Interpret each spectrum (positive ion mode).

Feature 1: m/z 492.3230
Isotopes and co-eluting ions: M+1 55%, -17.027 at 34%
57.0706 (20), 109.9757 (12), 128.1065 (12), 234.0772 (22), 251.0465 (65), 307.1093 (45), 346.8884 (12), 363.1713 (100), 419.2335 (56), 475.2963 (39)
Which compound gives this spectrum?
C28H47NO4P+; most likely C28H43O4P as [M+NH4]+. No structure assigned. Retention time: 6.0 min. Energy setting: 35.

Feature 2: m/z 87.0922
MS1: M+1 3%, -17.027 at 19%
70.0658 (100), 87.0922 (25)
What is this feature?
C4H11N2+; most likely C4H10N2 as [M+H]+. No structure assigned. Retention time: 6.0 min. Energy setting: 35.
Fragment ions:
  m/z 70.0658 C4H8N+ (NH3 lost)
  m/z 87.0922 precursor

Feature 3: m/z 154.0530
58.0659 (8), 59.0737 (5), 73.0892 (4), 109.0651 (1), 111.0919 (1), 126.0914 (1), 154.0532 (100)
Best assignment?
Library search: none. Formula: undetermined. Retention time: 6.0 min. Energy setting: 35.

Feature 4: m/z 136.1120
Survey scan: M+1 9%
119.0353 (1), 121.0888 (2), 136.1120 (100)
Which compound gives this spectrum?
The ion is C9H14N+. This scan alone may not settle the call. Retention time: 6.0 min. Energy setting: 35.
Fragment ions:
  m/z 121.0888 C8H11N+•
  m/z 136.1120 precursor

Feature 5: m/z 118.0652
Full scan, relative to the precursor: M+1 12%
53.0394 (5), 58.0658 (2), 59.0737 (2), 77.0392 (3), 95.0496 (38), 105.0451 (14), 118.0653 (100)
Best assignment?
Best ion formula, uncertain: C8H8N+. Retention time: 6.1 min. Energy setting: 35.

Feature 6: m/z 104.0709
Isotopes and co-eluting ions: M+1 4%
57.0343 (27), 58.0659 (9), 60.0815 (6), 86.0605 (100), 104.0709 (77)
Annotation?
[M+H]+ of C4H9NO2, probably 3-aminoisobutanoic acid, CC(CN)C(=O)O. Retention time: 6.1 min. Energy setting: 35.
Fragment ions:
  m/z 57.0343 C3H5O+ (CH5NO lost)
  m/z 58.0659 C3H8N+ (CH2O2 lost)
  m/z 60.0815 C3H10N+ (CO2 lost)
  m/z 86.0605 C4H8NO+ (H2O lost)
  m/z 104.0709 precursor
Ranked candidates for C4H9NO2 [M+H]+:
  3-aminoisobutanoic acid, CC(CN)C(=O)O 80%
  other 20%

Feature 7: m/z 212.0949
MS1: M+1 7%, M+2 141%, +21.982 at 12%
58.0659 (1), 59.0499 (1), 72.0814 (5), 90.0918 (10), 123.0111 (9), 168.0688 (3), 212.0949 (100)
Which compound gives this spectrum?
The ion is C7H18NO4S+. Retention time: 6.1 min. Energy setting: 35.
Fragment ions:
  m/z 58.0659 C3H8N+ (C4H10O4S lost)
  m/z 59.0499 C3H7O+ (C4H11NO3S lost)
  m/z 72.0814 C4H10N+ (C3H8O4S lost)
  m/z 90.0918 C4H12NO+ (C3H6O3S lost)
  m/z 123.0111 C3H7O3S+ (C4H11NO lost)
  m/z 168.0688 C5H14NO3S+ (C2H4O lost)
  m/z 212.0949 precursor
Ranked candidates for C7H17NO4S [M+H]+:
  C[N+](C)(CCO)CCCS(=O)(=O)[O-] 30%
  other 70%

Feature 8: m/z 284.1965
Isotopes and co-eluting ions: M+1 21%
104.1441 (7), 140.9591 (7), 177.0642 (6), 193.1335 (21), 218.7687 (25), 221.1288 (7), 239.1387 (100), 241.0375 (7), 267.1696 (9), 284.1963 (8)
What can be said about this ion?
Best ion formula, uncertain: C14H26N3O3+. Retention time: 6.1 min. Energy setting: 35.
Fragment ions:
  m/z 193.1335 C11H17N2O+ (C3H9NO2 lost)
  m/z 221.1288 C12H17N2O2+ (C2H9NO lost)
  m/z 239.1387 C12H19N2O3+ (C2H7N lost)
  m/z 284.1963 precursor

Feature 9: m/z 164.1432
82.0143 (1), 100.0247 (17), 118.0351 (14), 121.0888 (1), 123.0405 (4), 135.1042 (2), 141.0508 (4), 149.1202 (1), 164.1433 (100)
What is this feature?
Best ion formula, uncertain: C11H18N+. This spectrum alone may not be enough to confirm it. The spectrum may be mixed. Retention time: 6.1 min. Energy setting: 35.

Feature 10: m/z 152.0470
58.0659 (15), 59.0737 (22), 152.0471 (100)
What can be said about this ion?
Tentatively Caprolactam, OC1=NCCCCC1 (C6H11NO, [M+K]+). Another ion of the same compound would help confirm this. Retention time: 6.1 min. Energy setting: 35.
Fragment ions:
  m/z 58.0659 C3H8N+ (C3H3KO lost)
  m/z 152.0471 precursor

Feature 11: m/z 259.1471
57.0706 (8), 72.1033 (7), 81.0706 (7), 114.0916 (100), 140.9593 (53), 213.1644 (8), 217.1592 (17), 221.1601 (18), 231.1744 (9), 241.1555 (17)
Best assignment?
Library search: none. Formula: undetermined. Low-mass fragments fit 114.0916 C6H12NO+, 81.0706 C6H9+. Retention time: 6.2 min. Energy setting: 35.

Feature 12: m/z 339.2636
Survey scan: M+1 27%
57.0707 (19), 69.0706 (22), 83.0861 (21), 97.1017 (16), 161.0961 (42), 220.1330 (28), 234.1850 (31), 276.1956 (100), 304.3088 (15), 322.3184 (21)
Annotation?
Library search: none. Candidate ion formulas, none certain: C19H35N2O3+ (score 0.63, explains 54%). Top candidate: [M+H]+ of C19H34N2O3. Assuming C19H35N2O3+: fragment formulas: 276.1956 C17H26NO2+, 234.1850 C15H24NO+, 161.0961 C11H13O+, 97.1017 C7H13+, 83.0861 C6H11+, 69.0706 C5H9+, 57.0707 C4H9+. Retention time: 6.2 min. Energy setting: 35.

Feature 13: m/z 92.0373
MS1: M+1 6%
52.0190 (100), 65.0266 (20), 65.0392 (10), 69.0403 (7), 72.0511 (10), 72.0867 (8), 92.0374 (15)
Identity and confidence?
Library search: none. Formula: undetermined. Losses from the precursor: HCN to 65.0266. Retention time: 6.2 min. Energy setting: 35.

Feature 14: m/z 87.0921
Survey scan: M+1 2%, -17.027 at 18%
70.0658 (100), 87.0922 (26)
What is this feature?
C4H11N2+; most likely C4H10N2 as [M+H]+. No structure assigned. Retention time: 6.2 min. Energy setting: 35.
Fragment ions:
  m/z 70.0658 C4H8N+ (NH3 lost)
  m/z 87.0922 precursor
Ranked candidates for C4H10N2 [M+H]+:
  2-methylprop-1-ene-1,1-diamine, CC(C)=C(N)N 11%
  1-imino-2-methylpropan-2-amine, CC(C)(N)C=N 4%
  but-3-ene-1,1-diamine, C=CCC(N)N 4%
  2-(methylideneamino)propan-2-amine, C=NC(C)(C)N 4%
  pyrrolidin-3-amine, NC1CCNC1 3%
  other 74%

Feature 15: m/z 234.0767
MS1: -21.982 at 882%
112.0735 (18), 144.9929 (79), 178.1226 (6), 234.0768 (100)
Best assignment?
Tentatively C[N+](C)(CCO)CCCS(=O)(=O)[O-] (C7H17NO4S, [M+Na]+). Retention time: 6.2 min. Energy setting: 35.
Fragment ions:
  m/z 112.0735 C4H11NNaO+ (C3H6O3S lost)
  m/z 144.9929 C3H6NaO3S+ (C4H11NO lost)
  m/z 234.0768 precursor
Ranked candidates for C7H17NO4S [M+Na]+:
  C[N+](C)(CCO)CCCS(=O)(=O)[O-] 54%
  other 46%

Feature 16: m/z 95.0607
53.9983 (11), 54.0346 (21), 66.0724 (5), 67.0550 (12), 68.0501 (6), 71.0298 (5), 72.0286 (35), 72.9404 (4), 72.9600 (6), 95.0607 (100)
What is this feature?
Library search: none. Formula: undetermined. Low-mass fragments fit 68.0501 C4H6N+. The spectrum may be mixed. Retention time: 6.2 min. Energy setting: 35.

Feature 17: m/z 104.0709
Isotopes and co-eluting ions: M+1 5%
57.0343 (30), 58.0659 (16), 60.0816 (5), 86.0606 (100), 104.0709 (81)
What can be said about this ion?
[M+H]+ of C4H9NO2, probably 3-aminoisobutanoic acid, CC(CN)C(=O)O. Retention time: 6.3 min. Energy setting: 35.
Fragment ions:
  m/z 57.0343 C3H5O+ (CH5NO lost)
  m/z 58.0659 C3H8N+ (CH2O2 lost)
  m/z 60.0816 C3H10N+ (CO2 lost)
  m/z 86.0606 C4H8NO+ (H2O lost)
  m/z 104.0709 precursor
Ranked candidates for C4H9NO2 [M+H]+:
  3-aminoisobutanoic acid, CC(CN)C(=O)O 80%
  other 20%

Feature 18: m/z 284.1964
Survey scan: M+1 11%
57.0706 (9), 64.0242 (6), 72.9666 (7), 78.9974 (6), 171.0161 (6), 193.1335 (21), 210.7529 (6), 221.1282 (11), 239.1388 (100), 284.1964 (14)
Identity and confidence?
Best ion formula, uncertain: C14H26N3O3+. Retention time: 6.3 min. Energy setting: 35.
Fragment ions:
  m/z 57.0706 C4H9+
  m/z 193.1335 C11H17N2O+ (C3H9NO2 lost)
  m/z 221.1282 C12H17N2O2+ (C2H9NO lost)
  m/z 239.1388 C12H19N2O3+ (C2H7N lost)
  m/z 284.1964 precursor

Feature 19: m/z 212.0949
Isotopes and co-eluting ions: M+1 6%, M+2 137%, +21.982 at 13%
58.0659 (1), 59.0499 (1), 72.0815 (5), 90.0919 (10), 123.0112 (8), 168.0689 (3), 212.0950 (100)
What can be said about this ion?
The ion is C7H18NO4S+. Likely class: Organic sulfonic acids and derivatives. Retention time: 6.3 min. Energy setting: 35.
Fragment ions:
  m/z 58.0659 C3H8N+ (C4H10O4S lost)
  m/z 59.0499 C3H7O+ (C4H11NO3S lost)
  m/z 72.0815 C4H10N+ (C3H8O4S lost)
  m/z 90.0919 C4H12NO+ (C3H6O3S lost)
  m/z 123.0112 C3H7O3S+ (C4H11NO lost)
  m/z 168.0689 C5H14NO3S+ (C2H4O lost)
  m/z 212.0950 precursor
Ranked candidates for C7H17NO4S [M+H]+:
  C[N+](C)(CCO)CCCS(=O)(=O)[O-] 30%
  other 70%

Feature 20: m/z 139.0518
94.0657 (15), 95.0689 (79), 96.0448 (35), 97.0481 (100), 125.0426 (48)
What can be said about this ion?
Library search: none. Formula: undetermined. Low-mass fragments fit 96.0448 C5H6NO+. The spectrum may be mixed. Retention time: 6.3 min. Energy setting: 35.

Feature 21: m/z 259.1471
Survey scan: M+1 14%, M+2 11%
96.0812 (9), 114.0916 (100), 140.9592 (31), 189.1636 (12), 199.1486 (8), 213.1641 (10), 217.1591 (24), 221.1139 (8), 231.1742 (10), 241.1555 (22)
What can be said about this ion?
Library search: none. Formula: undetermined. Low-mass fragments fit 114.0916 C6H12NO+, 96.0812 C6H10N+. Retention time: 6.4 min. Energy setting: 35.

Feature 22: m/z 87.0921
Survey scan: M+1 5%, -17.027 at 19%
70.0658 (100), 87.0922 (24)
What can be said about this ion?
C4H11N2+; most likely C4H10N2 as [M+H]+. No structure assigned. Retention time: 6.4 min. Energy setting: 35.
Fragment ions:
  m/z 70.0658 C4H8N+ (NH3 lost)
  m/z 87.0922 precursor
Ranked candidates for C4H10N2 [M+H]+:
  2-methylprop-1-ene-1,1-diamine, CC(C)=C(N)N 11%
  1-imino-2-methylpropan-2-amine, CC(C)(N)C=N 4%
  but-3-ene-1,1-diamine, C=CCC(N)N 4%
  2-(methylideneamino)propan-2-amine, C=NC(C)(C)N 4%
  pyrrolidin-3-amine, NC1CCNC1 3%
  other 74%

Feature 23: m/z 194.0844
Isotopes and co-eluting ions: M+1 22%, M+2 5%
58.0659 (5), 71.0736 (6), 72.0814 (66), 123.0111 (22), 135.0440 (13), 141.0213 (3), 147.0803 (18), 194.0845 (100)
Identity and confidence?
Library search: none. Formula: undetermined. Low-mass fragments fit 72.0814 C4H10N+. Retention time: 6.4 min. Energy setting: 35.

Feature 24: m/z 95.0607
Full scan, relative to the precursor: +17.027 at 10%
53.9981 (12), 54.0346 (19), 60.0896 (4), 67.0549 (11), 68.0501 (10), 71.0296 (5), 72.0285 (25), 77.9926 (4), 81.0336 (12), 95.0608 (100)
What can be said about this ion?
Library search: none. Formula: undetermined. Losses from the precursor: HCN to 68.0501. Low-mass fragments fit 68.0501 C4H6N+, 67.0549 C5H7+. Retention time: 6.4 min. Energy setting: 35.

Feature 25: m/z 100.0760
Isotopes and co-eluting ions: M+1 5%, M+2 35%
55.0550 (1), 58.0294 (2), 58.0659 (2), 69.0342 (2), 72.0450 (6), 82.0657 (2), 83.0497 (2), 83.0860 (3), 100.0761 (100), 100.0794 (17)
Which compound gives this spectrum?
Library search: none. Formula: undetermined. Losses from the precursor: NH3 to 83.0497, H2O to 82.0657, C2H4 to 72.0450, C3H6 to 58.0294. Low-mass fragments fit 83.0497 C5H7O+, 82.0657 C5H8N+, 72.0450 C3H6NO+, 69.0342 C4H5O+. Retention time: 6.4 min. Energy setting: 35.

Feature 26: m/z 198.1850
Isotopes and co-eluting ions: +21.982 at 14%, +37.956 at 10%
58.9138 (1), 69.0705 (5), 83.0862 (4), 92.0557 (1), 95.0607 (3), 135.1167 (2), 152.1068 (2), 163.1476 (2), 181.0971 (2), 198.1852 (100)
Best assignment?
The ion is C12H24NO+. Retention time: 6.5 min. Energy setting: 35.

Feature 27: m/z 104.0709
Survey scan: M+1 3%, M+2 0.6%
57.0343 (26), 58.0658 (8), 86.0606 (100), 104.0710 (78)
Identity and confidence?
[M+H]+ of C4H9NO2, probably 3-aminoisobutanoic acid, CC(CN)C(=O)O. Retention time: 6.5 min. Energy setting: 35.
Fragment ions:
  m/z 57.0343 C3H5O+ (CH5NO lost)
  m/z 58.0658 C3H8N+ (CH2O2 lost)
  m/z 86.0606 C4H8NO+ (H2O lost)
  m/z 104.0710 precursor
Ranked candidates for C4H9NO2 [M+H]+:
  3-aminoisobutanoic acid, CC(CN)C(=O)O 80%
  other 20%

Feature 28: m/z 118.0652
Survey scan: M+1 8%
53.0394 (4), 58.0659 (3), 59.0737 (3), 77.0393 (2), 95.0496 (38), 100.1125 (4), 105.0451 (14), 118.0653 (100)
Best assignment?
Best ion formula, uncertain: C8H8N+. Retention time: 6.5 min. Energy setting: 35.

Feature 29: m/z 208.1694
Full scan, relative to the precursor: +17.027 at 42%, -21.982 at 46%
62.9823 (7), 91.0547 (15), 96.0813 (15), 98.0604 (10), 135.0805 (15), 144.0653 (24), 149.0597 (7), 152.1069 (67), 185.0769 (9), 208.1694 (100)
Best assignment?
The ion is C13H22NO+. This scan alone may not settle the call. Retention time: 6.5 min. Energy setting: 35.
Fragment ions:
  m/z 91.0547 C7H7+ (C6H15NO lost)
  m/z 96.0813 C6H10N+ (C7H12O lost)
  m/z 98.0604 C5H8NO+ (C8H14 lost)
  m/z 135.0805 C9H11O+ (C4H11N lost)
  m/z 152.1069 C9H14NO+ (C4H8 lost)
  m/z 208.1694 precursor
Ranked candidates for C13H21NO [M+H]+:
  4-[2-(tert-butylamino)ethyl]-2-methylphenol, Cc1cc(CCNC(C)(C)C)ccc1O 13%
  4-[3-(tert-butylamino)propyl]phenol, CC(C)(C)NCCCc1ccc(O)cc1 3%
  other 84%

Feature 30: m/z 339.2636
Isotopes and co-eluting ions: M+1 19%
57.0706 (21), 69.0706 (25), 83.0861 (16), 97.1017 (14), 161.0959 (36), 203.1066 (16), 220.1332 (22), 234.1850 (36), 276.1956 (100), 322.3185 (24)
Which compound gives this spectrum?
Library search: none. Candidate ion formulas, none certain: C19H35N2O3+ (score 0.57, explains 56%). Top candidate: [M+H]+ of C19H34N2O3. Assuming C19H35N2O3+: fragments: 276.1956 C17H26NO2+, 234.1850 C15H24NO+, 161.0959 C11H13O+, 97.1017 C7H13+, 83.0861 C6H11+, 69.0706 C5H9+, 57.0706 C4H9+. Retention time: 6.6 min. Energy setting: 35.

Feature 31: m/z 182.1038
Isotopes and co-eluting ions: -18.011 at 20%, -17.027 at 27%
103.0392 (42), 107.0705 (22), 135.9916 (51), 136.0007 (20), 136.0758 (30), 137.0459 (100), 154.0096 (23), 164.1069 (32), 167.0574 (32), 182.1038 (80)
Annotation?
Best ion formula, uncertain: C7H12N5O+. This scan alone may not settle the call. Retention time: 6.6 min. Energy setting: 35.

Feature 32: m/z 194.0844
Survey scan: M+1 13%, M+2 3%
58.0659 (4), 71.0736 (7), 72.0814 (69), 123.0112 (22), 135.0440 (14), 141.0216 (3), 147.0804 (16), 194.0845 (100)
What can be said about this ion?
Best ion formula, uncertain: C7H16NO3S+. Retention time: 6.6 min. Energy setting: 35.
Fragment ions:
  m/z 58.0659 C3H8N+ (C4H8O3S lost)
  m/z 72.0814 C4H10N+ (C3H6O3S lost)
  m/z 123.0112 C3H7O3S+ (C4H9N lost)
  m/z 194.0845 precursor

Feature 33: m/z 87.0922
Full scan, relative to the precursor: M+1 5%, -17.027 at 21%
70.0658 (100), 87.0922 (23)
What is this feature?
C4H11N2+; most likely C4H10N2 as [M+H]+. No structure assigned. Retention time: 6.6 min. Energy setting: 35.
Fragment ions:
  m/z 70.0658 C4H8N+ (NH3 lost)
  m/z 87.0922 precursor
Ranked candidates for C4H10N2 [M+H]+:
  2-methylprop-1-ene-1,1-diamine, CC(C)=C(N)N 11%
  1-imino-2-methylpropan-2-amine, CC(C)(N)C=N 4%
  but-3-ene-1,1-diamine, C=CCC(N)N 4%
  2-(methylideneamino)propan-2-amine, C=NC(C)(C)N 4%
  pyrrolidin-3-amine, NC1CCNC1 3%
  other 74%

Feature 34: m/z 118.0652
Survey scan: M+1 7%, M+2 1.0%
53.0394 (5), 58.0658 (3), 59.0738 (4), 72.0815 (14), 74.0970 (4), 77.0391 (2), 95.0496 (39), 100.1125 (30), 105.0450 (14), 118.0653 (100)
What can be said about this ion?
The ion is C8H8N+. Retention time: 6.6 min. Energy setting: 35.

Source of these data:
Instrument: Q Exactive
Preparation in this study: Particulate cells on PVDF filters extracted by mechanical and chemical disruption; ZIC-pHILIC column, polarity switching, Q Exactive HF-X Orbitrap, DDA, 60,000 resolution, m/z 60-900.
Method: HILIC positive mode DDA
Run type: pooled QC
This injection: material: Marine particulate matter; chromatography: HILIC; SeQuant ZIC- pHILIC (150 x 2.1mm,5um)
Title: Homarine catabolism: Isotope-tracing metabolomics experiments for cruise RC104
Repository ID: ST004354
